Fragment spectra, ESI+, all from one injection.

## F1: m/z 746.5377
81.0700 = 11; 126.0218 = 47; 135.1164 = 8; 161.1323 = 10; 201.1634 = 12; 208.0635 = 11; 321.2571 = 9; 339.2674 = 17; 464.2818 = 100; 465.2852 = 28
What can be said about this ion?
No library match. No formula scored well. Low-mass fragments fit 161.1323 C12H17+, 135.1164 C10H15+, 81.0700 C6H9+. CE 28.

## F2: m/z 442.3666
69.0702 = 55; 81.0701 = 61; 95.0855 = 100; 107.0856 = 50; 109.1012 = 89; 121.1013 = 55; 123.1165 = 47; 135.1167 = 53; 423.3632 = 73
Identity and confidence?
Tentative composition C29H48NO2+. Confidence 0.83. CE 28.
Peaks: 135.1167: C10H15+; 123.1165: C9H15+; 121.1013: C9H13+; 109.1012: C8H13+; 107.0856: C8H11+; 95.0855: C7H11+; 81.0701: C6H9+; 69.0702: C5H9+

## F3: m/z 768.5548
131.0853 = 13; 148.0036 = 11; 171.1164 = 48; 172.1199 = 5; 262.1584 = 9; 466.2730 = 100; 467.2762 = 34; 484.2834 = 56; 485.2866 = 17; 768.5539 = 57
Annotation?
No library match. No formula scored well. Low-mass fragments fit 171.1164 C13H15+, 131.0853 C10H11+. CE 28.
